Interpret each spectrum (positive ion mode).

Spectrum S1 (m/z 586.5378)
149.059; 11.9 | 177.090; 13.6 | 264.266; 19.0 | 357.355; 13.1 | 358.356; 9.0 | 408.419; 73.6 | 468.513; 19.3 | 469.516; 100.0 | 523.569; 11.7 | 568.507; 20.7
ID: No confident formula. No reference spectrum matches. Retention 62.0 min.

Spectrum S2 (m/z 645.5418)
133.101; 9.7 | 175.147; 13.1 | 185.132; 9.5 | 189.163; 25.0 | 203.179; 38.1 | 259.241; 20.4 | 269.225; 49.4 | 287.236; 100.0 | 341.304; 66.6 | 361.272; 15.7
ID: By mass alone: 133.101 C10H13+. No confident formula. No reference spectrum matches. Retention 62.6 min.

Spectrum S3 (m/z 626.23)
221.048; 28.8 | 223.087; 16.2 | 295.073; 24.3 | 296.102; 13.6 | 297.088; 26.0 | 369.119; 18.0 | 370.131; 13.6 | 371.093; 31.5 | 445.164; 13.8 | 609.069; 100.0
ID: Reads as siloxane background ion. This scan alone may not settle the call. Retention 62.4 min.

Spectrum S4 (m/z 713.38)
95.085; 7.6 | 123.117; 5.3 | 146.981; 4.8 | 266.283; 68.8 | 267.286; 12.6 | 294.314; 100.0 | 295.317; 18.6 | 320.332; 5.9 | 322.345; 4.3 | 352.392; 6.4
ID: By mass alone: 123.117 C9H15+, 95.085 C7H11+. No confident formula. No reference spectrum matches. Retention 61.8 min.

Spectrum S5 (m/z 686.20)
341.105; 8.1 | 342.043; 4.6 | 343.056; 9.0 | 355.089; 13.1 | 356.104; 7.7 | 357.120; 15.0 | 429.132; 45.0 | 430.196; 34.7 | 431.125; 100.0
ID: Reads as siloxane background ion. This scan alone may not settle the call. Retention 61.9 min.

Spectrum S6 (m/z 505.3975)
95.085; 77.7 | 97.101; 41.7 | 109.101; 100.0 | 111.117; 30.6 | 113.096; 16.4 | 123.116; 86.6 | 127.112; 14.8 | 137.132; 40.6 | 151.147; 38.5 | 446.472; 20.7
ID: By mass alone: 151.147 C11H19+, 137.132 C10H17+, 127.112 C8H15O+, 123.116 C9H15+, 113.096 C7H13O+, 111.117 C8H15+, 109.101 C8H13+, 97.101 C7H13+, 95.085 C7H11+. No confident formula. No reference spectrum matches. Retention 61.6 min.

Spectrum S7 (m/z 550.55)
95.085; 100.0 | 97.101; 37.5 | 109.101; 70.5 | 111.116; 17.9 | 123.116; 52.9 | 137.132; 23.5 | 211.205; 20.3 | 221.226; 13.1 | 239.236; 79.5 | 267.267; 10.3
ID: By mass alone: 137.132 C10H17+, 123.116 C9H15+, 111.116 C8H15+, 109.101 C8H13+, 97.101 C7H13+, 95.085 C7H11+. No confident formula. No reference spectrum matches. Retention 62.2 min.

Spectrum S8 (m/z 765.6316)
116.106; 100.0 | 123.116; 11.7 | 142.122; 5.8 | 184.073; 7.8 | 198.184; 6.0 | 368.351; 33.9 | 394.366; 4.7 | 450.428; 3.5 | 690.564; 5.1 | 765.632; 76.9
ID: By mass alone: 142.122 C8H16NO+, 123.116 C9H15+. No confident formula. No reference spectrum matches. Retention 61.6 min.

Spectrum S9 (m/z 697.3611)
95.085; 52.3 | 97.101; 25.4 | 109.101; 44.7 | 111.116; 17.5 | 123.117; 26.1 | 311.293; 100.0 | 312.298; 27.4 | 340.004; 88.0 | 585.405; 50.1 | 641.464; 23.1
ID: By mass alone: 123.117 C9H15+, 111.116 C8H15+, 109.101 C8H13+, 97.101 C7H13+, 95.085 C7H11+. No confident formula. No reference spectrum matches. Retention 62.1 min.

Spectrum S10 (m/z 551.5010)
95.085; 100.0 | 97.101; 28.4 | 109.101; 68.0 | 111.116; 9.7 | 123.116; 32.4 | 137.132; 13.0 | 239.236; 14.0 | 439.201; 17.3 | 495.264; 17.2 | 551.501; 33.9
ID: By mass alone: 137.132 C10H17+, 123.116 C9H15+, 111.116 C8H15+, 109.101 C8H13+, 97.101 C7H13+, 95.085 C7H11+. No confident formula. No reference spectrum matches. Retention 61.9 min.

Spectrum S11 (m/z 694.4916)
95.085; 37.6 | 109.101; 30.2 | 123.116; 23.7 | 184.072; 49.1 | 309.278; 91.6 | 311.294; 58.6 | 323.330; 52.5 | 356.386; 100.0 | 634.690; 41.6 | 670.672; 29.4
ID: By mass alone: 123.116 C9H15+, 109.101 C8H13+, 95.085 C7H11+. No confident formula. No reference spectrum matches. Retention 62.6 min.

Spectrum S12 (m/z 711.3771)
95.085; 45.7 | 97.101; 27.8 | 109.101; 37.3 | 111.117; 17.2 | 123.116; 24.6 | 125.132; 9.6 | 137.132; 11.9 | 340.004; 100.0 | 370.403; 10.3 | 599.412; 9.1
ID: By mass alone: 137.132 C10H17+, 125.132 C9H17+, 123.116 C9H15+, 111.117 C8H15+, 109.101 C8H13+, 97.101 C7H13+, 95.085 C7H11+. No confident formula. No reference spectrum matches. Retention 61.5 min.

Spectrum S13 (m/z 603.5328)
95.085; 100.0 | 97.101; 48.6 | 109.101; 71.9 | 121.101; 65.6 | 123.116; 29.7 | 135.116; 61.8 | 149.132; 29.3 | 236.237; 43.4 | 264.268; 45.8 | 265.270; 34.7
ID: By mass alone: 149.132 C11H17+, 135.116 C10H15+, 123.116 C9H15+, 121.101 C9H13+, 109.101 C8H13+, 97.101 C7H13+, 95.085 C7H11+. No confident formula. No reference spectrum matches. Retention 62.6 min.

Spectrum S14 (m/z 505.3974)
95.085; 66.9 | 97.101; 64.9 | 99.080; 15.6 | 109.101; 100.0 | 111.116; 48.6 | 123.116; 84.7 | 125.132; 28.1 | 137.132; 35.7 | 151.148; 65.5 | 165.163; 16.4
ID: By mass alone: 165.163 C12H21+, 151.148 C11H19+, 137.132 C10H17+, 125.132 C9H17+, 123.116 C9H15+, 111.116 C8H15+, 109.101 C8H13+, 97.101 C7H13+, 95.085 C7H11+. No confident formula. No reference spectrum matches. Retention 62.6 min.

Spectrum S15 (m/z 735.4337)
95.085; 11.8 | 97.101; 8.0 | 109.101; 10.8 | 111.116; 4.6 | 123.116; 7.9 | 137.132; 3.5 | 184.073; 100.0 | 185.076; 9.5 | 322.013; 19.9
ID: By mass alone: 123.116 C9H15+, 109.101 C8H13+, 97.101 C7H13+, 95.085 C7H11+. No confident formula. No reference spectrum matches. Retention 61.7 min.

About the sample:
Organism or sample type: Homo sapiens
Mass spectrometer: LTQ Orbitrap Velos
Preparation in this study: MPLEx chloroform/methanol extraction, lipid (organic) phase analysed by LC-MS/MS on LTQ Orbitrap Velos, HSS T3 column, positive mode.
This injection: material: primary human microvascular endothelial cells; time: 24 h; method: lipidomics, positive mode, HSS T3 column, LTQ Orbitrap Velos; treatment: mock infection; extract: MPLEx chloroform phase (lipids)
Study: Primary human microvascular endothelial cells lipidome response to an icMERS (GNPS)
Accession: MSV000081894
